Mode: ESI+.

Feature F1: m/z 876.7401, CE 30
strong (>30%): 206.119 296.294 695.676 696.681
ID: Best ion formula, uncertain: C50H100NO10+. What was isolated is the M+2 isotope of that ion. RT = 18.5 min

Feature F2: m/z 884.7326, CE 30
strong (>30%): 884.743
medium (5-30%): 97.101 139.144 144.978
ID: Best ion formula, uncertain: C53H99NNaO7+. Another ion of the same compound would help confirm this. RT = 19.3 min

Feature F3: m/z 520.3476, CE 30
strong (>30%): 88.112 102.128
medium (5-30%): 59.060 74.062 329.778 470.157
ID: By mass alone: 102.128 C6H16N+, 88.112 C5H14N+, 59.060 C2H7N2+. No formula scored well. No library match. RT = 19.5 min

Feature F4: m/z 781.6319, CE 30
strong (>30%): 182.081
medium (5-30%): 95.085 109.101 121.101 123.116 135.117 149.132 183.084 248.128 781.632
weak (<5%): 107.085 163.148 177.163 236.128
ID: By mass alone: 149.132 C11H17+, 135.117 C10H15+, 123.116 C9H15+, 121.101 C9H13+, 109.101 C8H13+, 95.085 C7H11+. No formula scored well. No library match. RT = 19.1 min

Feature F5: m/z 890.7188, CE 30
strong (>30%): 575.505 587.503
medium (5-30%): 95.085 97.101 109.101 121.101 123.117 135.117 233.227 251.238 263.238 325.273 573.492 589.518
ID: By mass alone: 135.117 C10H15+, 123.117 C9H15+, 121.101 C9H13+, 109.101 C8H13+, 97.101 C7H13+, 95.085 C7H11+. No formula scored well. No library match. The spectrum may be mixed. RT = 19.4 min

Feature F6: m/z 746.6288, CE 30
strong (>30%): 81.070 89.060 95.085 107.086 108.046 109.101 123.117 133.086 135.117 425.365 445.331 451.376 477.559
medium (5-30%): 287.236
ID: Fragment formulas: 445.331 C28H45O4+, 135.117 C10H15+, 109.101 C8H13+, 95.085 C7H11+. Best ion formula, uncertain: C46H84NO6+. RT = 18.9 min

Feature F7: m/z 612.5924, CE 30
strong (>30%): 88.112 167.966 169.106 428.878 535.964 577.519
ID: Best ion formula, uncertain: C38H78NO4+. Much of the strong signal is not assigned to this ion. RT = 19.0 min

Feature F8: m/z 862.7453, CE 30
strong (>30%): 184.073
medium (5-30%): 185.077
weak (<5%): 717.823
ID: [M+H]+ of SM 44:0;O3, C49H101N2O7P. What was isolated is the M+1 isotope of that ion. RT = 18.4 min

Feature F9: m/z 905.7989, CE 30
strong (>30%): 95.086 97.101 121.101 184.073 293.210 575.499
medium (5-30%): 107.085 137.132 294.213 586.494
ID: By mass alone: 137.132 C10H17+, 121.101 C9H13+, 107.085 C8H11+, 97.101 C7H13+, 95.086 C7H11+. No formula scored well. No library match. The spectrum may be mixed. RT = 19.0 min

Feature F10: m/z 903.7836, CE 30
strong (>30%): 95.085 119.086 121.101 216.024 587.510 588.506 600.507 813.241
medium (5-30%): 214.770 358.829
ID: The ion is C56H104NO7+. What was isolated is the M+1 isotope of that ion. RT = 19.1 min

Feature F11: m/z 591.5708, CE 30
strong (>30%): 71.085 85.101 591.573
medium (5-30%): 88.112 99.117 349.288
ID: By mass alone: 99.117 C7H15+, 85.101 C6H13+, 71.085 C5H11+. No formula scored well. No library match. RT = 19.1 min

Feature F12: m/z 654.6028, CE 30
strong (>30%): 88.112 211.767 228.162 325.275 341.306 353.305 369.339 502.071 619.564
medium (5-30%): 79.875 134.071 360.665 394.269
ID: Mass differences fit H2O + NH3 to 619.564. Best ion formula, uncertain: C40H80NO5+. A better scan would help confirm this. RT = 18.8 min

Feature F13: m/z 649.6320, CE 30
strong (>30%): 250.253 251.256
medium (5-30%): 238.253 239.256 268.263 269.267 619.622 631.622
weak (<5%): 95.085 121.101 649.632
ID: [M+H]+ of Cer 42:2;O2, C42H81NO3. What was isolated is the M+1 isotope of that ion. RT = 18.6 min

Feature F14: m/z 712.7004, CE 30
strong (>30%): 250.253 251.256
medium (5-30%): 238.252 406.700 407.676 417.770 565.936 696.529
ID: Best ion formula, uncertain: C44H91N2O4+. What was isolated is the M+1 isotope of that ion. RT = 18.8 min

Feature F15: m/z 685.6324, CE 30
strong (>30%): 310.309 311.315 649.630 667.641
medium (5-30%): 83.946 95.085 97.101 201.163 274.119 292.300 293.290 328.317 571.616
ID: By mass alone: 97.101 C7H13+, 95.085 C7H11+. No formula scored well. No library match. RT = 18.6 min

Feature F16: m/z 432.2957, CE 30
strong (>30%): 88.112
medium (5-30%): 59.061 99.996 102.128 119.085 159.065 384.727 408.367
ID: Best ion formula, uncertain: C22H42NO7+. RT = 19.5 min.
Chance of each structure for C22H38O7 [M+NH4]+: Ascorbyl palmitate, CCCCCCCCCCCCCCCC(=O)OCC(O)C1OC(=O)C(O)=C1O: 0.14; something else: 0.86

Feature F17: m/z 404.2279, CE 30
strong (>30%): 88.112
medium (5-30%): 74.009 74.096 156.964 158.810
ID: By mass alone: 88.112 C5H14N+, 74.096 C4H12N+. No formula scored well. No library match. The spectrum may be mixed. RT = 18.9 min

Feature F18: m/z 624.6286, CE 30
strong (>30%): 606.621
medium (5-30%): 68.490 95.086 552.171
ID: Best ion formula, uncertain: C40H82NO3+. RT = 18.7 min

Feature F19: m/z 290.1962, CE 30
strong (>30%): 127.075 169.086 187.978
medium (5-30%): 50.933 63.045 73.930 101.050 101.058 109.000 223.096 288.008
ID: Best ion formula, uncertain: C14H28NO5+. The call may need more than this one scan. Much of the strong signal is not assigned to this ion. The spectrum may be mixed. RT = 18.5 min

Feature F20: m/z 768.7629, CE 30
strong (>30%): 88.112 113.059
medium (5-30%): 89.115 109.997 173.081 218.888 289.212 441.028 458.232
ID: By mass alone: 113.059 C6H9O2+, 88.112 C5H14N+. No formula scored well. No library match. RT = 19.2 min

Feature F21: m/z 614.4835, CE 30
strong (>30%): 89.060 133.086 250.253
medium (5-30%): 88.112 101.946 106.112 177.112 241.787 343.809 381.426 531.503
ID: Assigned ions: 250.253 C17H32N+, 177.112 C8H17O4+, 133.086 C6H13O3+, 89.060 C4H9O2+. Best ion formula, uncertain: C31H68NO10+. RT = 19.1 min

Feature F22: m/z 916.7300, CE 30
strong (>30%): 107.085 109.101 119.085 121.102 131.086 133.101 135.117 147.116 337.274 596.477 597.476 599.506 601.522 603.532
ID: Best ion formula, uncertain: C59H96NO6+. What was isolated is the M+2 isotope of that ion. The spectrum may be mixed. RT = 19.5 min

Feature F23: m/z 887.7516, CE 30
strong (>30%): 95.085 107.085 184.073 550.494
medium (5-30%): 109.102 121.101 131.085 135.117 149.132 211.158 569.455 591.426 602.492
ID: By mass alone: 149.132 C11H17+, 131.085 C10H11+, 121.101 C9H13+, 107.085 C8H11+, 95.085 C7H11+. No formula scored well. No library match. RT = 19.3 min

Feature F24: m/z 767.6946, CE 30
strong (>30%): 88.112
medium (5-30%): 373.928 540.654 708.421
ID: Best ion formula, uncertain: C47H92NO6+. What was isolated is the M+1 isotope of that ion. RT = 19.0 min

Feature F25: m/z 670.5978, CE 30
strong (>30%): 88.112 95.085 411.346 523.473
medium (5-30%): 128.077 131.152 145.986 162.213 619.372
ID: Fragments: 411.346 C25H47O4+, 95.085 C7H11+. Best ion formula, uncertain: C40H80NO6+. RT = 18.6 min

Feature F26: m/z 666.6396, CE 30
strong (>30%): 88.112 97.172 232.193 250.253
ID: Best ion formula, uncertain: C42H84NO4+. A better scan would help confirm this. RT = 19.0 min

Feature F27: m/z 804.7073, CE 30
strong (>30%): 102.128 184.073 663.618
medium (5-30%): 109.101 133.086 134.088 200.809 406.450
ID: By mass alone: 133.086 C6H13O3+, 109.101 C8H13+, 102.128 C6H16N+. No formula scored well. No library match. RT = 18.4 min

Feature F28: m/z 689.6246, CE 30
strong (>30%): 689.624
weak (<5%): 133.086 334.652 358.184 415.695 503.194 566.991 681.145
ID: Best ion formula, uncertain: C42H83NNaO4+. What was isolated is the M+1 isotope of that ion. RT = 18.7 min

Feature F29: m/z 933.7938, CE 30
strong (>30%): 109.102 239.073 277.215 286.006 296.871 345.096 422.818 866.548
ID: Best ion formula, uncertain: C57H106NO8+. What was isolated is the M+1 isotope of that ion. RT = 19.3 min

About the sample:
Sample origin: Caenorhabditis elegans
Instrument: Thermo Orbitrap ID-X Tribrid
This injection: time: day 1 adult; method: positive mode lipidomics, C18; material: whole worms (day 1 adults); medium: NGM plates with OP50, 51 mM NaCl; genotype: wild type; chromatography: Reversed phase; Thermo Accucore Vanquish C18+ UHPLC (100 x 2.1mm, 1.5um)
Study: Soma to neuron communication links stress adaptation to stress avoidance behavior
